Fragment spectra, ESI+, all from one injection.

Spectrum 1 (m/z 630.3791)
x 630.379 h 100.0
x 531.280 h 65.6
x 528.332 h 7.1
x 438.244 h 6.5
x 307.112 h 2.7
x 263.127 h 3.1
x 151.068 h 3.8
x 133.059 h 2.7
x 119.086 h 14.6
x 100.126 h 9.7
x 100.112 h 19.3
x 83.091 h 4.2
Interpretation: Candidate ion formulas, none certain: C39H52NO6+ (75% of fragment height). Low-mass fragments fit 119.086 C9H11+, 100.112 C6H14N+. It comes off at 3.1 min.

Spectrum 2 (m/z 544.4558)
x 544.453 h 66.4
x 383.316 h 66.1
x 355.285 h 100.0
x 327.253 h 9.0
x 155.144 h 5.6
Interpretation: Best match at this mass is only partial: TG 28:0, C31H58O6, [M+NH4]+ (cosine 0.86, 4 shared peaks). Candidate ion formulas, none certain: C31H62NO6+ (88% of fragment height). Assuming C31H62NO6+: fragment formulas: 383.316 C23H43O4+, 355.285 C21H39O4+, 327.253 C19H35O4+, 155.144 C10H19O+. It comes off at 3.2 min.

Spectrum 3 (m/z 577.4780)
x 577.482 h 100.0 ann C36H65O5+ (precursor)
x 559.472 h 74.9 ann C36H63O4+ (H2O lost)
x 518.306 h 7.3
x 517.364 h 9.1
x 449.354 h 5.1
x 443.388 h 5.1 ann C30H51O2+ (C6H14O3 lost)
x 433.337 h 6.7
x 405.901 h 6.5
x 405.374 h 21.0 ann C27H49O2+ (C9H16O3 lost)
x 391.358 h 5.6 ann C26H47O2+ (C10H18O3 lost)
x 383.312 h 15.7
x 355.282 h 4.5
x 279.226 h 9.4
x 161.131 h 7.8
Interpretation: Ion C36H65O5+, likely [M+H]+ of C36H64O5; structure open. A better scan would help confirm this. (p = 0.71). It comes off at 3.2 min.

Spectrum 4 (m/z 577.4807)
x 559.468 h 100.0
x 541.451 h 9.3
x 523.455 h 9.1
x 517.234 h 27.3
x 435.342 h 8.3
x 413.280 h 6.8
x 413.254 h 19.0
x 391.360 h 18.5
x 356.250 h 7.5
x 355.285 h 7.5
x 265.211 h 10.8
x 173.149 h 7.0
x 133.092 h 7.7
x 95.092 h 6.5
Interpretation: Tentative composition C36H65O5+. It comes off at 3.5 min.

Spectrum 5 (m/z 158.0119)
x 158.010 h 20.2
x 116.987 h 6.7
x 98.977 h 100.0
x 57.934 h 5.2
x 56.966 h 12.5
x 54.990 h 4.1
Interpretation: Reads as inorganic or metal-containing ion. (p = 0.80). It comes off at 3.5 min.

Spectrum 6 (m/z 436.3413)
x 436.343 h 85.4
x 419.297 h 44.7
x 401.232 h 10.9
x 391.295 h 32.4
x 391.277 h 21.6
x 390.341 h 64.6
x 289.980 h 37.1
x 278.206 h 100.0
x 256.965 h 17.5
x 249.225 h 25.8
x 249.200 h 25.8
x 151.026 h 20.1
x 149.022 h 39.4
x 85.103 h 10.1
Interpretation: Tentative composition C26H46NO4+. It comes off at 3.9 min.

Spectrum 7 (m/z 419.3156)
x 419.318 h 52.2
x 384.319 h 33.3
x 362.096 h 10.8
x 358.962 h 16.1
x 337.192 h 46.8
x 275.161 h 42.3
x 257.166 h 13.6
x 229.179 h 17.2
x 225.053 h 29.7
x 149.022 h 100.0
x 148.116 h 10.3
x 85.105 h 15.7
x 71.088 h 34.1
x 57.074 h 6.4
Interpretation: Ion C26H43O4+, likely [M+H]+ of C26H42O4; structure open. It comes off at 4.7 min.

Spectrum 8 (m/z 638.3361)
x 638.335 h 11.5 ann C33H54NO7P2+ (precursor)
x 622.942 h 6.7
x 621.308 h 100.0 ann C33H51O7P2+ (NH3 lost)
x 565.246 h 42.8 ann C29H43O7P2+ (C4H11N lost)
x 509.183 h 33.6 ann C25H35O7P2+ (C8H19N lost)
x 453.122 h 15.5 ann C21H27O7P2+ (C12H27N lost)
x 397.060 h 4.2 ann C17H19O7P2+
x 335.177 h 16.9
x 279.115 h 11.4
x 271.206 h 10.7 ann C19H27O+
x 223.052 h 7.7 ann C11H12O3P+
x 215.143 h 4.5 ann C15H19O+
Interpretation: Tentative composition C33H54NO7P2+. (p = 0.59). It comes off at 4.8 min.
Structure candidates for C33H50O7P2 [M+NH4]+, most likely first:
  0.30 CC(C)(C)c1ccc(OP2OCC3(CO2)COP(=O)(Oc2ccc(C(C)(C)C)cc2C(C)(C)C)OC3)c(C(C)(C)C)c1
  0.70 none of these

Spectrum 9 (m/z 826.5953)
x 826.595 h 57.8 ann C46H85NO9P+ (precursor)
x 808.584 h 100.0 ann C46H83NO8P+ (H2O lost)
x 184.074 h 20.9 ann C5H15NO4P+
Interpretation: Likely the lipid PC 38:4;O (C46H84NO9P, [M+H]+). (p = 0.71). It comes off at 5.2 min.

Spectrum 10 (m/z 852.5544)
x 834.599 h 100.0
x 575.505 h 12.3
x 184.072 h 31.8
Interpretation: Tentative composition C43H83NO13P+. A better scan would help confirm this. It comes off at 5.2 min.

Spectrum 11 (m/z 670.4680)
x 670.467 h 40.6 ann C40H64NO7+ (precursor)
x 653.441 h 100.0 ann C40H61O7+ (NH3 lost)
x 119.086 h 24.5 ann C9H11+
Interpretation: Ion C40H64NO7+, likely [M+NH4]+ of C40H60O7; structure open. (p = 0.79). It comes off at 5.4 min.
Structure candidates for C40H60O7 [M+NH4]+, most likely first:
  0.30 CCCCCCCCCCCCCCCCCC(=O)OCC(O)C1OC(c2ccc(C)cc2)OC2COC(c3ccc(C)cc3)OC21
  0.03 CCCCCCCCCCCCCCCCCC(=O)OCC(O)C1OC(c2ccc(C)c(C)c2)OC2COC(c3ccccc3)OC21 (in silico)
  0.03 CCCCCCCCCCCCCCCC(=O)OCC(O)C1OC(c2ccc(CC)cc2)OC2COC(c3ccc(CC)cc3)OC21 (in silico)
  0.64 none of these

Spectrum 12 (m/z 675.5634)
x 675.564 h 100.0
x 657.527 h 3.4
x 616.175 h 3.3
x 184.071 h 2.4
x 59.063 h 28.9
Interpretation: Tentative composition C41H75N2O5+. Another ion of the same compound would help confirm this. It comes off at 7.4 min.

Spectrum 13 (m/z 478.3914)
x 478.391 h 52.1 ann C29H52NO4+ (precursor)
x 461.295 h 12.2
x 418.334 h 6.4 ann C26H44NO3+ (C3H8O lost)
x 327.237 h 6.9
x 88.113 h 100.0 ann C5H14N+
Interpretation: Tentative composition C29H52NO4+. A better scan would help confirm this. (p = 0.75). It comes off at 7.8 min.

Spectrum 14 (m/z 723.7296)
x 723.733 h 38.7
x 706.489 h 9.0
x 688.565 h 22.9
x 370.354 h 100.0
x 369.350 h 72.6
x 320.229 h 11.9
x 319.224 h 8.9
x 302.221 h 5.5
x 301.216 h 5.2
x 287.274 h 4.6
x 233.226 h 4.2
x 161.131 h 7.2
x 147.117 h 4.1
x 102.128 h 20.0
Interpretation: Candidate ion formulas, none certain: C46H95N2O3+ (58% of fragment height). Low-mass fragments fit 102.128 C6H16N+. It comes off at 8.5 min.

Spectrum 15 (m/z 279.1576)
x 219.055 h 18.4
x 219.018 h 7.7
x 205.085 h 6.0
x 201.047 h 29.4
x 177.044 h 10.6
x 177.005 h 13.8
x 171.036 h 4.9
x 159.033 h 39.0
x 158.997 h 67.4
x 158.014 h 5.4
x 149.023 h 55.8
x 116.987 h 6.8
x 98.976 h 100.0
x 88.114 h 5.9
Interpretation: Likely calcium adduct ion: CaC10H27N2O4+. (p = 0.73). It comes off at 8.6 min.

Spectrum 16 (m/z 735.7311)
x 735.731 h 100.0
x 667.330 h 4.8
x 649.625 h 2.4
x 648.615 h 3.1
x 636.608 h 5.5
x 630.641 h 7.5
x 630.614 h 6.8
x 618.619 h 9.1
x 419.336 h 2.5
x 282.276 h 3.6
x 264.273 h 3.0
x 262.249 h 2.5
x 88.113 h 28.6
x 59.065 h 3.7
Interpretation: Candidate ion formulas, none certain: C47H95N2O3+ (42% of fragment height). Low-mass fragments fit 88.113 C5H14N+. It comes off at 8.7 min.

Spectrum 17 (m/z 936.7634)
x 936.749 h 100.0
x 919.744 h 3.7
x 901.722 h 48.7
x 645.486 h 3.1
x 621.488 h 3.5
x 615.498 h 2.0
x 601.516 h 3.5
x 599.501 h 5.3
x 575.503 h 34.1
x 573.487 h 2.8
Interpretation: Tentative composition C59H102NO7+. It comes off at 9.1 min.

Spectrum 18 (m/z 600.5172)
x 600.516 h 100.0 ann C35H70NO6+ (precursor)
x 439.379 h 59.4 ann C27H51O4+ (C8H19NO2 lost)
x 411.346 h 40.5 ann C25H47O4+ (C10H23NO2 lost)
x 383.322 h 17.5
x 355.281 h 8.4
x 327.247 h 30.9
x 102.128 h 24.1
Interpretation: The ion is C35H70NO6+. Class: Glycerolipids. A better scan would help confirm this. (p = 0.94). It comes off at 11.6 min.

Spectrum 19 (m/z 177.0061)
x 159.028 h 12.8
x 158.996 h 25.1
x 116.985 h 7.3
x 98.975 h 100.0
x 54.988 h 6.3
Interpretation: Candidate ion formulas, none certain: C5H6ClN2O3+ (69% of fragment height). Precursor loses H2O to 158.996. It comes off at 18.1 min.

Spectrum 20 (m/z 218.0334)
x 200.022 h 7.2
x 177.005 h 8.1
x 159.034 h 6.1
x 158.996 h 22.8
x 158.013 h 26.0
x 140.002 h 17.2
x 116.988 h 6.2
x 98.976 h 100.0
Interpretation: Likely calcium adduct ion: CaC6H12NO5+. (p = 0.62). It comes off at 18.1 min.

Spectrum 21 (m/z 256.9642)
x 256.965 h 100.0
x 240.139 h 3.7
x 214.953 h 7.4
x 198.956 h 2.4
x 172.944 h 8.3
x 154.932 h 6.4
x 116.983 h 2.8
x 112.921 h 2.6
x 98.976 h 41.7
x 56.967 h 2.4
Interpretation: Reads as inorganic or metal-containing ion. (p = 0.80). It comes off at 18.1 min.

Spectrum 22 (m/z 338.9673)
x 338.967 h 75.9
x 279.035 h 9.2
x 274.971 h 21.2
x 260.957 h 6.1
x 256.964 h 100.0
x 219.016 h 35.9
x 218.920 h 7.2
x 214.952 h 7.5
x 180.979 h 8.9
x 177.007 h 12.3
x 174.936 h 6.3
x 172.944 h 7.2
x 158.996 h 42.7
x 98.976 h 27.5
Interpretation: Reads as inorganic or metal-containing ion. (p = 0.80). It comes off at 18.3 min.

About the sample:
Sample: run type: pooled QC; method: positive mode
Data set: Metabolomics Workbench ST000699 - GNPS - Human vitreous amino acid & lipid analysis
